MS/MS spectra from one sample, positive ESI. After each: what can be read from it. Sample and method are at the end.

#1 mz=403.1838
105.0307 10 C2H5N2O3+
163.0748 100 C10H11O2+
164.0780 19
-> Ion formula probably C21H27N2O6+. (p = 0.73). Eluted at 6.2 min.

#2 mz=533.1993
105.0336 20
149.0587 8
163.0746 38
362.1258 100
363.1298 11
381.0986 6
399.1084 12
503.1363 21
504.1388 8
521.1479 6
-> Tentatively C#CCN(Cc1cc2c(=O)[nH]c(C)nc2cc1C)c1ccc(C(=O)NC(CCc2nn[nH]n2)C(=O)O)c(F)c1 (C26H25FN8O4, [M+H]+). A better scan would help confirm this. (p = 0.70). Eluted at 6.1 min.
Possible structures for C26H25FN8O4 [M+H]+ (probability): C#CCN(Cc1cc2c(=O)[nH]c(C)nc2cc1C)c1ccc(C(=O)NC(CCc2nn[nH]n2)C(=O)O)c(F)c1 0.70; not listed 0.30

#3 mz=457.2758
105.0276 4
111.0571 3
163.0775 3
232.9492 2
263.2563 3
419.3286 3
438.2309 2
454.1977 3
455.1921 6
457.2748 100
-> Composition C22H42NaO8+; not identified further. Another ion of the same compound would help confirm this. Eluted at 6.0 min.

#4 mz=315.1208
105.0340 13 C7H5O+
127.1160 4
149.0591 100 C9H9O2+
150.0636 12
277.2188 6
295.2165 4
-> Tentatively Diethylene glycol dibenzoate, O=C(OCCOCCOC(=O)c1ccccc1)c1ccccc1 or a related isomer (C18H18O5, [M+H]+). A better scan would help confirm this. (p = 0.53). Eluted at 6.1 min.
Possible structures for C18H18O5 [M+H]+ (probability): Diethylene glycol dibenzoate, O=C(OCCOCCOC(=O)c1ccccc1)c1ccccc1 0.44; not listed 0.56

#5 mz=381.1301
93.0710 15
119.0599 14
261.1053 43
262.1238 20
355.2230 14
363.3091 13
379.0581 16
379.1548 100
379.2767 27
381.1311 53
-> Ion formula probably C20H22NaO6+. A better scan would help confirm this. Some main peaks are unassigned, so the spectrum may be mixed. Eluted at 6.4 min.

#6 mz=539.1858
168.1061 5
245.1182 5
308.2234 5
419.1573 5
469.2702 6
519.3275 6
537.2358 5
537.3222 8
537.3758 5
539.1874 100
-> Ion formula probably C27H32NaO10+. Another ion of the same compound would help confirm this. Eluted at 5.9 min.

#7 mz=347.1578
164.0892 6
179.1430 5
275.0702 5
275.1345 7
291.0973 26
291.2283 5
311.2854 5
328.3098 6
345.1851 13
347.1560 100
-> Ion formula probably C14H29NaO6P+. Another ion of the same compound would help confirm this. Eluted at 5.9 min.

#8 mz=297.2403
95.0904 9
109.0883 7
123.1211 7
137.1301 10
183.1196 7
186.2216 7
279.1890 16
279.2309 100 C18H31O2+ (loss of H2O)
280.2342 11
297.2379 38
-> Ion formula probably C18H33O3+. (p = 0.69). Eluted at 6.3 min.

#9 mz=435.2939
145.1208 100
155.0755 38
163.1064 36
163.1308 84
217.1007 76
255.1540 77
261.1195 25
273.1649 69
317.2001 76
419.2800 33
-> Tentatively Bis[2-(2-butoxyethoxy)ethyl] hexandioate, CCCCOCCOCCOC(=O)CCCCC(=O)OCCOCCOCCCC or a related isomer (C22H42O8, [M+H]+). Some main peaks are unassigned, so the spectrum may be mixed. Eluted at 6.0 min.

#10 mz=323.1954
136.9646 8
136.9998 100 C3H6O4P+
155.0082 16
193.0645 40 C7H14O4P+
211.0734 57 C7H16O5P+
249.1218 12
267.0775 10
267.1342 53 C11H24O5P+ (loss of C4H8)
268.1465 13
323.1969 95 C15H32O5P+ (precursor)
-> Ion formula probably C15H32O5P+. (p = 0.66). Eluted at 5.8 min.
Possible structures for C15H31O5P [M+H]+ (probability): butyl 3-dibutoxyphosphorylpropanoate, CCCCOC(=O)CCP(=O)(OCCCC)OCCCC 0.42; butyl 2-dibutoxyphosphorylpropanoate, CCCCOC(=O)C(C)P(=O)(OCCCC)OCCCC 0.07; not listed 0.51

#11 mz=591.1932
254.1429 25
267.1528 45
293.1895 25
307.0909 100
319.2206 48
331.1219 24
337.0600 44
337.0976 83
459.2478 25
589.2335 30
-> Composition C34H32NaO8+; not identified further. A better scan would help confirm this. Some main peaks are unassigned, so the spectrum may be mixed. Eluted at 5.9 min.

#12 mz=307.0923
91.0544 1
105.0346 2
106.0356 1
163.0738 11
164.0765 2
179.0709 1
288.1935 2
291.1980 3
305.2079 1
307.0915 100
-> Ion formula probably C17H16NaO4+. A better scan would help confirm this. Eluted at 5.8 min.

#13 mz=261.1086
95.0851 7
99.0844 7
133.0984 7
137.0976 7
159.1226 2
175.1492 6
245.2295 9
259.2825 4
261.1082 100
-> Composition C13H18NaO4+; not identified further. Another ion of the same compound would help confirm this. Eluted at 6.1 min.

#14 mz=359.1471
105.0321 21 C7H5O+
106.0335 5
121.0312 9
163.0739 100 C10H11O2+
164.0754 11
165.0808 6
169.1217 7 C10H17O2+
179.0686 70 C10H11O3+
279.2277 7
319.2246 5
-> Likely formula C20H22O6 ([M+H]+, ion C20H23O6+). A better scan would help confirm this. (p = 0.75). Eluted at 6.3 min.

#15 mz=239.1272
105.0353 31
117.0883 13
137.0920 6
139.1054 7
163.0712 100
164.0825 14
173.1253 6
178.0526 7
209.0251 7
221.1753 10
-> Composition C13H19O4+; not identified further. A better scan would help confirm this. Some main peaks are unassigned, so the spectrum may be mixed. Eluted at 5.9 min.

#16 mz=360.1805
105.0358 18
163.0045 6
163.0740 100 C10H11O2+
164.0785 16
177.0691 4 C14H9+
192.1093 4
217.1958 4
295.2251 5
-> [M+NH4]+ of C20H22O5; probably Di(propylene glycol) dibenzoate, CC(COCC(C)OC(=O)c1ccccc1)OC(=O)c1ccccc1 or a near isomer. Class: Benzene and substituted derivatives. A better scan would help confirm this. (p = 0.79). Eluted at 6.0 min.
Possible structures for C20H22O5 [M+NH4]+ (probability): Di(propylene glycol) dibenzoate, CC(COCC(C)OC(=O)c1ccccc1)OC(=O)c1ccccc1 0.46; 2-(2-benzoyloxypropoxy)propyl benzoate, CC(COC(=O)c1ccccc1)OCC(C)OC(=O)c1ccccc1 0.19; 2-(1-benzoyloxypropan-2-yloxy)propyl benzoate, CC(COC(=O)c1ccccc1)OC(C)COC(=O)c1ccccc1 0.09; 3-(3-benzoyloxypropoxy)propyl benzoate, O=C(OCCCOCCCOC(=O)c1ccccc1)c1ccccc1 0.08; not listed 0.18

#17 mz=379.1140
105.0326 15
155.0885 3
163.0729 75 C8H12NaO2+
164.0775 3
379.1125 100 C20H20NaO6+ (precursor)
-> Ion formula probably C20H20NaO6+. A better scan would help confirm this. (p = 0.77). Eluted at 6.0 min.

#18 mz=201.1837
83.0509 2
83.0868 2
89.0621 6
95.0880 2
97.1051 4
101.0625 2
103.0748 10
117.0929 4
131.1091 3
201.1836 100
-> Composition C12H25O2+; not identified further. Eluted at 6.3 min.

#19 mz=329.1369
119.0478 15 C8H7O+
149.0585 40 C9H9O2+
163.0384 5 C9H7O3+
163.0744 100 C10H11O2+
164.0780 10
-> Tentatively 2-(2-benzoyloxyethoxy)ethyl 4-methylbenzoate, Cc1ccc(C(=O)OCCOCCOC(=O)c2ccccc2)cc1 (C19H20O5, [M+H]+). (p = 0.60). Eluted at 5.8 min.
Possible structures for C19H20O5 [M+H]+ (probability): 2-(2-benzoyloxyethoxy)ethyl 4-methylbenzoate, Cc1ccc(C(=O)OCCOCCOC(=O)c2ccccc2)cc1 0.60; not listed 0.40

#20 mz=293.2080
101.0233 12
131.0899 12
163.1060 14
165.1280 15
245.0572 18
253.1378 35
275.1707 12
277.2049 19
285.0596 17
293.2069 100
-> Fragments with one fitting formula: 163.1060 C6H15N2O3+. No confident formula. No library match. Eluted at 5.7 min.

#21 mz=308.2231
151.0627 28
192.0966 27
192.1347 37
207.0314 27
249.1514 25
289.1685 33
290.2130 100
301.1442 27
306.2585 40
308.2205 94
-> Composition C18H30NO3+; not identified further. A better scan would help confirm this. Eluted at 5.7 min.

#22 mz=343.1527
105.0330 12 C7H5O+
163.0745 100 C10H11O2+
164.0791 10
341.2640 15
-> Tentatively Di(propylene glycol) dibenzoate, CC(COCC(C)OC(=O)c1ccccc1)OC(=O)c1ccccc1 (C20H22O5, [M+H]+). (p = 0.61). Eluted at 6.3 min.
Possible structures for C20H22O5 [M+H]+ (probability): Di(propylene glycol) dibenzoate, CC(COCC(C)OC(=O)c1ccccc1)OC(=O)c1ccccc1 0.61; 2-(2-benzoyloxypropoxy)propyl benzoate, CC(COC(=O)c1ccccc1)OCC(C)OC(=O)c1ccccc1 0.11; 3-(3-benzoyloxypropoxy)propyl benzoate, O=C(OCCCOCCCOC(=O)c1ccccc1)c1ccccc1 0.10; 2-(1-benzoyloxypropan-2-yloxy)propyl benzoate, CC(COC(=O)c1ccccc1)OC(C)COC(=O)c1ccccc1 0.09; not listed 0.09

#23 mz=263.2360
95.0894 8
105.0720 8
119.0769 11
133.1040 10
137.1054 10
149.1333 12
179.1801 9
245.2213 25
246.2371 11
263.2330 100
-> Fragments with one fitting formula: 149.1333 C11H17+. No confident formula. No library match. Eluted at 6.2 min.

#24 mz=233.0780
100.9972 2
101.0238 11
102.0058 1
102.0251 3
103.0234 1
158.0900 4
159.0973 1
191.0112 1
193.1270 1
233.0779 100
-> Ion formula probably C11H14NaO4+. Another ion of the same compound would help confirm this. Eluted at 5.7 min.

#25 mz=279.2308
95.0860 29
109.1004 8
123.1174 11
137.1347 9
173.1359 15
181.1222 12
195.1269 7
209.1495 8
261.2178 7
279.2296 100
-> Composition C18H31O2+; not identified further. Eluted at 5.9 min.

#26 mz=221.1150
99.0726 7
105.0058 7
105.0337 44 C7H5O+
106.0340 8
163.0504 25
163.0753 100 C10H11O2+ (loss of C3H6O)
164.0696 5
196.9771 6
221.1131 5
-> Composition C13H17O3+; not identified further. A better scan would help confirm this. (p = 0.97). Eluted at 6.2 min.

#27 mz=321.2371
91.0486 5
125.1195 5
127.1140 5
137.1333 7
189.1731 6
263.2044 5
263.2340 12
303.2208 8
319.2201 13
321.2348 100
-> Fragments with one fitting formula: 137.1333 C10H17+. No confident formula. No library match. Eluted at 6.3 min.

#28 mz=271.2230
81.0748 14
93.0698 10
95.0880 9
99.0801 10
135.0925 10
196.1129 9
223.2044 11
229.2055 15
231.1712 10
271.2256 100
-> Ion formula probably C16H31O3+. A better scan would help confirm this. Eluted at 5.9 min.

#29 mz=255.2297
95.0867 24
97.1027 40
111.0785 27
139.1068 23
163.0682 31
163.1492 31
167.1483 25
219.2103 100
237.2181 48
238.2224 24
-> Ion formula probably C16H31O2+. Eluted at 5.7 min.

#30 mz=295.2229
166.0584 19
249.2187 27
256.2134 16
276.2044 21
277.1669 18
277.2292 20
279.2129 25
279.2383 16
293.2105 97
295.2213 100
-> Neutral losses: CH2O2 to 249.2187. Candidate ion formulas, none certain: C18H31O3+ (30% of fragment height). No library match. Eluted at 5.8 min.

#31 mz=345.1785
105.0035 1
105.0300 4 C2H5N2O3+
153.0925 2 C9H13O2+
163.0733 24 C5H11N2O4+
164.0709 2 C9H10NO2+
233.0314 2
233.0568 2 C11H9N2O4+
249.1467 2 C15H21O3+ (loss of C4H4N2O)
289.1127 8
345.1774 100 C19H25N2O4+ (precursor)
-> Likely formula C19H24N2O4 ([M+H]+, ion C19H25N2O4+). A better scan would help confirm this. (p = 0.72). Eluted at 5.8 min.

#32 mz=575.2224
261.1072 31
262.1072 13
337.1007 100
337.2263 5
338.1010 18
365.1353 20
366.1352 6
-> Ion formula probably C31H36NaO9+. Some main peaks are unassigned, so the spectrum may be mixed. Eluted at 5.7 min.

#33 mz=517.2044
105.0327 12 C7H5O+
149.0591 100 C9H9O2+
150.0639 7
193.0861 40 C11H13O3+
194.0898 6
307.1174 27 C16H19O6+
308.1167 7
351.1438 10 C18H23O7+
-> Ion formula probably C27H33O10+. (p = 0.90). Eluted at 5.8 min.
Possible structures for C27H32O10 [M+H]+ (probability): O=C(CCCC(=O)OCCOCCOC(=O)c1ccccc1)OCCOCCOC(=O)c1ccccc1 (in silico) 0.15; CC(C)(C(=O)OCCOCCOC(=O)c1ccccc1)C(=O)OCCOCCOC(=O)c1ccccc1 (in silico) 0.03; not listed 0.82

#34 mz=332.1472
105.0325 5 C7H5O+
149.0592 100 C9H9O2+
150.0618 9
315.1118 6
-> Composition C18H22NO5+; not identified further. A better scan would help confirm this. (p = 0.90). Eluted at 5.8 min.

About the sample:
Organism: Homo sapiens
Instrument: maXis
Preparation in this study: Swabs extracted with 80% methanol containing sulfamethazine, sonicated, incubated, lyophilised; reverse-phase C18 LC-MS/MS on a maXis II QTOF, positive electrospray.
Sample: treatment: decomposition of donor body outdoors; extract: 80% methanol; clinical group: deceased; method: reverse phase C18, positive ESI, maXis II; material: skin swab
Dataset: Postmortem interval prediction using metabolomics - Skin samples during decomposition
